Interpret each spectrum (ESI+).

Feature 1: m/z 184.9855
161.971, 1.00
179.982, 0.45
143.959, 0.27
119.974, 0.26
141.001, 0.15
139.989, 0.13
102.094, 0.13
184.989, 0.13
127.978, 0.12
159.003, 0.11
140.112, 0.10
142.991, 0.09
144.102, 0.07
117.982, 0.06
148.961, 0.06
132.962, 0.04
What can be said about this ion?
Likely inorganic or metal-containing ion. Estimated probability 0.80. It comes off at 12.8 min.

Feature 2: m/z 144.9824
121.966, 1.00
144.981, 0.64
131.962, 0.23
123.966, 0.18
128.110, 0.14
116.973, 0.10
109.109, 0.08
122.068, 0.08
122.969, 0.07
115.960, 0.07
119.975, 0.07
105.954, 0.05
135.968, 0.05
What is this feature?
Likely inorganic or metal-containing ion. Estimated probability 0.80. It comes off at 12.8 min.

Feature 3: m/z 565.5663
565.567, 1.00 [C36H73N2O2+ (precursor)]
282.280, 0.94 [C18H36NO+]
310.312, 0.87 [C20H40NO+]
311.312, 0.24
299.306, 0.19 [C18H39N2O+]
281.294, 0.18 [C18H37N2+]
562.447, 0.16
309.324, 0.16
327.337, 0.15 [C20H43N2O+]
563.447, 0.14
283.282, 0.12
562.328, 0.08
300.310, 0.06
328.338, 0.04
490.580, 0.03
283.138, 0.03
81.035, 0.03
251.078, 0.02
What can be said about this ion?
Likely N-[2-(hexadecanoylamino)ethyl]octadecanamide, CCCCCCCCCCCCCCCCCC(=O)NCCNC(=O)CCCCCCCCCCCCCCC or a close isomer (C36H72N2O2, [M+H]+). Likely class: Fatty Acyls. A better scan would help confirm this. Estimated probability 0.74. It comes off at 12.9 min.
Possible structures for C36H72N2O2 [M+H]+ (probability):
  N-[2-(hexadecanoylamino)ethyl]octadecanamide, CCCCCCCCCCCCCCCCCC(=O)NCCNC(=O)CCCCCCCCCCCCCCC: 74%
  not listed: 26%

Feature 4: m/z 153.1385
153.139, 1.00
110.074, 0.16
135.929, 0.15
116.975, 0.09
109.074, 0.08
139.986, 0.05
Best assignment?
Best ion formula, uncertain: C9H17N2+. It comes off at 13.0 min.

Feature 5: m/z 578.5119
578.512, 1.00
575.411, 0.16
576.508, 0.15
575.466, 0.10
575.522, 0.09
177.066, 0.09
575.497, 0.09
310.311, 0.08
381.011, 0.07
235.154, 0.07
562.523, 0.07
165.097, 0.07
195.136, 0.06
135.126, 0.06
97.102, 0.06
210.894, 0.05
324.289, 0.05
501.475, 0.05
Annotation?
Composition C34H69NNaO4+; not identified further. Another ion of the same compound would help confirm this. It comes off at 13.0 min.

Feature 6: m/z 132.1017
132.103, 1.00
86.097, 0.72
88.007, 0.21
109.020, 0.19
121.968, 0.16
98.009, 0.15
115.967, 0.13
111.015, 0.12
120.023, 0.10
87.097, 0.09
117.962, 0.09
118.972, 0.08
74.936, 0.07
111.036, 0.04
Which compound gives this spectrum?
Composition C6H14NO2+; not identified further. A better scan would help confirm this. It comes off at 13.1 min.

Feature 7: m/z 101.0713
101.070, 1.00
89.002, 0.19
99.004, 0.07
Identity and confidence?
Likely formula C4H8N2O ([M+H]+, ion C4H9N2O+). It comes off at 13.1 min.

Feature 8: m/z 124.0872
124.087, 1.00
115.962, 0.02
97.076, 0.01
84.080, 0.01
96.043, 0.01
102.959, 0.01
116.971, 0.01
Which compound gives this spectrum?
Best ion formula, uncertain: C6H10N3+. A better scan would help confirm this. It comes off at 13.1 min.

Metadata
Source: Mus musculus
Mass spectrometer: maXis
Material: cecum
Treatment: Streptococcus with saline
Dataset: CalTech murine model autism study
Tags: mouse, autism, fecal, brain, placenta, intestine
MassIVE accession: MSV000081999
